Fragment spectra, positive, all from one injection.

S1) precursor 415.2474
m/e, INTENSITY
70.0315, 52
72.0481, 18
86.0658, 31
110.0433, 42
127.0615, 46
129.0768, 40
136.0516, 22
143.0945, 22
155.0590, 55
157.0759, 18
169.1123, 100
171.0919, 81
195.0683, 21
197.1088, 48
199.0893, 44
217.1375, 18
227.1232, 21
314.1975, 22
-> Fragments with one fitting formula: 171.0919 C11H11N2+, 157.0759 C10H9N2+. tR 2.0 min.

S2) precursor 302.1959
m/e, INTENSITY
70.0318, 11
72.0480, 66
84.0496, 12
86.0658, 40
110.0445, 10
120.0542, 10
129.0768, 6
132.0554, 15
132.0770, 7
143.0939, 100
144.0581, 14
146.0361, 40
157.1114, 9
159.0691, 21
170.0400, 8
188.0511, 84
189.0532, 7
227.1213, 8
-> Fragments with one fitting formula: 132.0554 C7H6N3+. tR 2.0 min.

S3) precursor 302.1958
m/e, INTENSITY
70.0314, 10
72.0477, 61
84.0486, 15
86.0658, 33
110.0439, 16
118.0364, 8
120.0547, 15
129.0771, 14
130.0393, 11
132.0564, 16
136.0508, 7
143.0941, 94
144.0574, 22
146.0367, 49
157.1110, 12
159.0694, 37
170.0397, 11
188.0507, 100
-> Fragments with one fitting formula: 130.0393 C7H4N3+. tR 2.0 min.

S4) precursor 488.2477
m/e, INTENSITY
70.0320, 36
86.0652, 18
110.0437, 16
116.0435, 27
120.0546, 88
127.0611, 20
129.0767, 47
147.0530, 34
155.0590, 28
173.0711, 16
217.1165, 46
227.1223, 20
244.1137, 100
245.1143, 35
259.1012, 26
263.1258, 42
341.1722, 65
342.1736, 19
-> No confident match or formula. tR 2.1 min.

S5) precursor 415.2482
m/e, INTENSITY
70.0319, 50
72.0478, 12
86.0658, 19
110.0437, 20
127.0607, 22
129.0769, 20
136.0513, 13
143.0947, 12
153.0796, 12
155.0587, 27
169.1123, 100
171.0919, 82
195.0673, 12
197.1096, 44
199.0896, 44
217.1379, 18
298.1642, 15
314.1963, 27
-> Fragments with one fitting formula: 171.0919 C11H11N2+. tR 2.1 min.

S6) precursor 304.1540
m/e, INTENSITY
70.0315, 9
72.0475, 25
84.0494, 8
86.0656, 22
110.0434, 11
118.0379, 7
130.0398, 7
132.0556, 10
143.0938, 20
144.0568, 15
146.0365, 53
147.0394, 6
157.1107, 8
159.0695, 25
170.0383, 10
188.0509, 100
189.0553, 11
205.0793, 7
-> Fragments with one fitting formula: 132.0556 C7H6N3+, 130.0398 C7H4N3+. tR 2.1 min.

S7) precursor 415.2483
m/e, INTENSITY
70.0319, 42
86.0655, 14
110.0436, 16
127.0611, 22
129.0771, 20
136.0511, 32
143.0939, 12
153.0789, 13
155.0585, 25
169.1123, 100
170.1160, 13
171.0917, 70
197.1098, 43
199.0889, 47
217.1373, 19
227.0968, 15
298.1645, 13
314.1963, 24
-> Fragments with one fitting formula: 171.0917 C11H11N2+. tR 2.2 min.

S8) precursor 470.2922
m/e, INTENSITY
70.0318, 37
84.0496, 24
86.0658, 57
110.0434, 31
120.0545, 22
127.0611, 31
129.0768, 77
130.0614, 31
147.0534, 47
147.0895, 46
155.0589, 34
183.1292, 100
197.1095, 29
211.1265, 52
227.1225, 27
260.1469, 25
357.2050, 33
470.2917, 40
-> Not annotated. tR 2.2 min.

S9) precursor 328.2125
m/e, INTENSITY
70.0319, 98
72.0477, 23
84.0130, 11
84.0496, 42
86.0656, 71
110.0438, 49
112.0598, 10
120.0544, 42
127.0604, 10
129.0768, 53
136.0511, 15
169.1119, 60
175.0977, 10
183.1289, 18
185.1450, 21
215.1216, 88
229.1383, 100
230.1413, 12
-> No confident match or formula. tR 2.4 min.

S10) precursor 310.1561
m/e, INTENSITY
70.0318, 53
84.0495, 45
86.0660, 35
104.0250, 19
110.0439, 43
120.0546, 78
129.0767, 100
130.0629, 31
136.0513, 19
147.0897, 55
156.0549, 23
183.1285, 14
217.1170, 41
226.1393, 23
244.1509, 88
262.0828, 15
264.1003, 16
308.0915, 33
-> Fragments with one fitting formula: 156.0549 C9H6N3+. tR 2.6 min.

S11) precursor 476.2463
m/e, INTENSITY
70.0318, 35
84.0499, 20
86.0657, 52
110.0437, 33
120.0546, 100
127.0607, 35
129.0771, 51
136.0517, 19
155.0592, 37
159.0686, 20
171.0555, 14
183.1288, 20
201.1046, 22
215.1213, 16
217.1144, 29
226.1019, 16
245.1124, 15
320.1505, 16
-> No confident match or formula. tR 2.8 min.

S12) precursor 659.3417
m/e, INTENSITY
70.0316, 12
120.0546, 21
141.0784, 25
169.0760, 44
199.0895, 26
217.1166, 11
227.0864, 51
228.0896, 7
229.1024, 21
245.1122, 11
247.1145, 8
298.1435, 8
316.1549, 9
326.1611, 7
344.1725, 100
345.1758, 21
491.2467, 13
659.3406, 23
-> Best ion formula, uncertain: C32H47N6O9+. This spectrum alone may not be enough to confirm it. Confidence 0.75. tR 3.0 min.
Peaks:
- 659.3406: C32H47N6O9+ precursor
- 491.2467: C19H35N6O9+
- 344.1725: C17H22N5O3+
- 298.1435: C18H20NO3+
- 247.1145: C7H15N6O4+
- 245.1122: C10H17N2O5+
- 229.1024: C6H17N2O7+
- 169.0760: C11H9N2+
Candidates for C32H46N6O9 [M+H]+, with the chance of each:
- CC(N)C(=O)N1CCCC1C(=O)NC(Cc1ccccc1)C(=O)N1CCCC1C(=O)NC(CCC(=O)O)C(=O)NC(C(=O)O)C(C)C (in silico) 0.17
- something else 0.83

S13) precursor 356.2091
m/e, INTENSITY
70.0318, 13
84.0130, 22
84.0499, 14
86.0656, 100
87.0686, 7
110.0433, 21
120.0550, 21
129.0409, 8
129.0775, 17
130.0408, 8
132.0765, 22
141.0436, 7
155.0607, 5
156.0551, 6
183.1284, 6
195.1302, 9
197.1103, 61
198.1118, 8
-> Fragments with one fitting formula: 156.0551 C9H6N3+. tR 3.1 min.

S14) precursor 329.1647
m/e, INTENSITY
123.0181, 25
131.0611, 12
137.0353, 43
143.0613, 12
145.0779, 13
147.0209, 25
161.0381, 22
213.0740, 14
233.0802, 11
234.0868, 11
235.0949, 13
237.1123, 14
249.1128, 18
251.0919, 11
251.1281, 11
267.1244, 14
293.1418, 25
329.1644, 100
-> Probably not a sample metabolite as such: calcium adduct ion, CaC16H28NO2Na+. Confidence 0.52. tR 3.6 min.

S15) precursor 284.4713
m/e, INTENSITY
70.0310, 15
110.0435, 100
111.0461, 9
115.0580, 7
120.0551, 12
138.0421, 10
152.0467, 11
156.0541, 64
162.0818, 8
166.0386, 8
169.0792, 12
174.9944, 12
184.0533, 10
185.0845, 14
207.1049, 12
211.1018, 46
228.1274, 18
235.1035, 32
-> Unassigned. tR 3.7 min.

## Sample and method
Organism or sample type: Paenibacillus
Acquired on: impact HD
Medium: Nutrient Broth
Treatment: coffee extract
Time: 48 h
Material: bacterial culture extract
Project: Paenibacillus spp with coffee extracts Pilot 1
